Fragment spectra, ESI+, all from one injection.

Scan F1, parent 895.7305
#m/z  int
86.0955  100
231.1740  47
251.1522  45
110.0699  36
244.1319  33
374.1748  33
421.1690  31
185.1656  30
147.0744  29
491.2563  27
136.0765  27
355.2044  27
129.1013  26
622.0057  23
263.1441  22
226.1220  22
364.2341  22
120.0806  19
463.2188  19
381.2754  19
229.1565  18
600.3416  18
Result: Small ions: 120.0806 C8H10N+, 86.0955 C5H12N+. Often a marker: 120.0806 (phenylalanine immonium), 86.0955 (leucine or isoleucine immonium); isomers are possible. No confident formula. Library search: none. It comes off at 3.5 min.

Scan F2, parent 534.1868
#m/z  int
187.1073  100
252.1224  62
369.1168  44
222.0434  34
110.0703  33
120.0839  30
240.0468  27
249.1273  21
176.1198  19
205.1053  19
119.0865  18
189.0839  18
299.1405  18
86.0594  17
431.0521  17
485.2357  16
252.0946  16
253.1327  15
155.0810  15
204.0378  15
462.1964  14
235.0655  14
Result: Small ions: 110.0703 C5H8N3+, 86.0594 C4H8NO+. Often a marker: 110.0703 (histidine immonium); isomers are possible. No confident formula. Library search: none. It comes off at 1.1 min.

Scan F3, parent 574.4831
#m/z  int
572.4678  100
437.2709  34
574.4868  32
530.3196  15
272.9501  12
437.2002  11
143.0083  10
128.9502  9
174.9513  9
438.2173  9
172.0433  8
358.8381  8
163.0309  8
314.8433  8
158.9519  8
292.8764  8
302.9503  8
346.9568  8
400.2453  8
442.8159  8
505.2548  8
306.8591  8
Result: Best ion formula, uncertain: C36H64NO4+. It comes off at 6.3 min.

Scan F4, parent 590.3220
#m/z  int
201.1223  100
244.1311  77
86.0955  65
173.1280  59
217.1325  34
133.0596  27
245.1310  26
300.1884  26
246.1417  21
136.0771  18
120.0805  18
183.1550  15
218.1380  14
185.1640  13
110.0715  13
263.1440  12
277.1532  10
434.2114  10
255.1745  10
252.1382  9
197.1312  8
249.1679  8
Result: Small ions: 120.0805 C8H10N+, 86.0955 C5H12N+. Often a marker: 120.0805 (phenylalanine immonium), 86.0955 (leucine or isoleucine immonium); isomers are possible. No confident formula. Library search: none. It comes off at 2.9 min.

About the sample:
Organism or sample type: Cutibacterium acnes
Instrument: maXis
This injection: material: bacterial culture; extract: methanol; strain: Propionibacterium acnes HL086PA1; method: polar C18 reverse phase, positive ESI, maXis Q-ToF; medium: fecal culture medium with bile salts; time: 72 h anaerobic incubation
Project: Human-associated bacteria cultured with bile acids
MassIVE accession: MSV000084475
